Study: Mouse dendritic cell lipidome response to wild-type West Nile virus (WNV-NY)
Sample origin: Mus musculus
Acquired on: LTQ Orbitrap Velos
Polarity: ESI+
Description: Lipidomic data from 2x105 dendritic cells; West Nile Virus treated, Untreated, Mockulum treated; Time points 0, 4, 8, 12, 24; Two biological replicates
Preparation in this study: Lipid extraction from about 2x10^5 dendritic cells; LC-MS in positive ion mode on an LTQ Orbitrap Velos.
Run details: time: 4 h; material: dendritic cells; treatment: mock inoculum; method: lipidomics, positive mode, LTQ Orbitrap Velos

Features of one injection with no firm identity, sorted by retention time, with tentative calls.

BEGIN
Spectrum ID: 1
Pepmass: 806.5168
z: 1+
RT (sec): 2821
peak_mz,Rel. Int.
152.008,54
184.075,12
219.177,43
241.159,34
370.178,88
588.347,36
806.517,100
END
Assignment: Tentatively CC(C)Cc1cc(Cn2c(=O)n(Cc3cc(CC(C)C)c(O)c(C(C)(C)C)c3)c(=O)n(Cc3cc(CC(C)C)c(O)c(C(C)(C)C)c3)c2=O)cc(C(C)(C)C)c1O or a related isomer (C48H69N3O6, [M+Na]+). Class: Benzene and substituted derivatives. Estimated probability 0.51.
Peaks:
- 806.517 = C48H69N3NaO6+ (precursor)
- 241.159 = C15H22NaO+
- 219.177 = C15H23O+
- 184.075 = C10H11NNaO+
- 152.008 = C3H3N3NaO3+
Possible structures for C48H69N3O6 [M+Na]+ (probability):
- Irganox 3114, CC(C)(C)c1cc(Cn2c(=O)n(Cc3cc(C(C)(C)C)c(O)c(C(C)(C)C)c3)c(=O)n(Cc3cc(C(C)(C)C)c(O)c(C(C)(C)C)c3)c2=O)cc(C(C)(C)C)c1O: 0.30
- CC(C)Cc1cc(Cn2c(=O)n(Cc3cc(CC(C)C)c(O)c(C(C)(C)C)c3)c(=O)n(Cc3cc(CC(C)C)c(O)c(C(C)(C)C)c3)c2=O)cc(C(C)(C)C)c1O: 0.03
- something else: 0.67

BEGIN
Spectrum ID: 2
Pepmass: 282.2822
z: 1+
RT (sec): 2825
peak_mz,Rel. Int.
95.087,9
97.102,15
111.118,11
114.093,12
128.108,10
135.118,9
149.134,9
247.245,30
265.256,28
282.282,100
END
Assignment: Tentatively the lipid FA 18:1 amide (C18H35NO, [M+H]+). Estimated probability 0.53.
Peaks:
- 282.282 = C18H36NO+ (precursor)
- 265.256 = C18H33O+ (NH3 lost)
- 247.245 = C18H31+ (H2O + NH3 lost)
- 149.134 = C11H17+
- 135.118 = C10H15+
- 128.108 = C7H14NO+
- 114.093 = C6H12NO+
- 111.118 = C8H15+
- 97.102 = C7H13+
- 95.087 = C7H11+

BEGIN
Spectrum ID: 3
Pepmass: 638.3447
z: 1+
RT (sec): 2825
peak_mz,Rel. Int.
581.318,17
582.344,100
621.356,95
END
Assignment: Ion formula probably C33H54NO7P2+. This ion alone may not settle the call.

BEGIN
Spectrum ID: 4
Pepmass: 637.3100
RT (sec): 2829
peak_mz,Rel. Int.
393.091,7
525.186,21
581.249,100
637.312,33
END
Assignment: Neutral losses: C4H8 to 581.249. Formula candidates: C29H49O15+ (100% of fragment height).

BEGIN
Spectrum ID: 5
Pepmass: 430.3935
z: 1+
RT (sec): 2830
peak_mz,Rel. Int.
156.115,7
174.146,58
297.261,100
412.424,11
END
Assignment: The ion is C25H52NO4+. This scan alone may not settle the call. Much of the strong signal is not assigned to this ion.

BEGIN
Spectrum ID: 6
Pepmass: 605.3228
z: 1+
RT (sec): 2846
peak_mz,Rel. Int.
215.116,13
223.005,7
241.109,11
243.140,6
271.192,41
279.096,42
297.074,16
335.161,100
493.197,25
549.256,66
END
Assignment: [M+H]+ of C33H50O6P2, probably Bis (2,4-di-tert-butylphenyl) pentaerythritol diphosphite, CC(C)(C)c1ccc(OP2OCC3(CO2)COP(Oc2ccc(C(C)(C)C)cc2C(C)(C)C)OC3)c(C(C)(C)C)c1. This scan alone may not settle the call. Estimated probability 0.72.
Peaks:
- 549.256 = C29H43O6P2+ (C4H8 lost)
- 493.197 = C25H35O6P2+
- 243.140 = C16H19O2+
Possible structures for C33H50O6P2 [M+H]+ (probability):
- Bis (2,4-di-tert-butylphenyl) pentaerythritol diphosphite, CC(C)(C)c1ccc(OP2OCC3(CO2)COP(Oc2ccc(C(C)(C)C)cc2C(C)(C)C)OC3)c(C(C)(C)C)c1: 0.72
- something else: 0.28

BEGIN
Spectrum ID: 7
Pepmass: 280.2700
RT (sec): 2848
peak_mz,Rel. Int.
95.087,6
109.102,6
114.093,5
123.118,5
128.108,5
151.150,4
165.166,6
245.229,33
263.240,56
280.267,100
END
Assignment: No confident match or formula.

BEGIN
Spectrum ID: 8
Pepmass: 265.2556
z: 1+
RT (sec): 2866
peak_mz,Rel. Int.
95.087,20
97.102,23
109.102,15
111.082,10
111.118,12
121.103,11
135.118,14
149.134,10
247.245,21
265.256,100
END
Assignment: The ion is C18H33O+. Class: Fatty Acyls. Estimated probability 1.00.
Peaks:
- 265.256 = C18H33O+ (precursor)
- 247.245 = C18H31+ (H2O lost)
- 149.134 = C11H17+
- 135.118 = C10H15+
- 121.103 = C9H13+
- 111.118 = C8H15+
- 111.082 = C7H11O+
- 109.102 = C8H13+
- 97.102 = C7H13+
- 95.087 = C7H11+
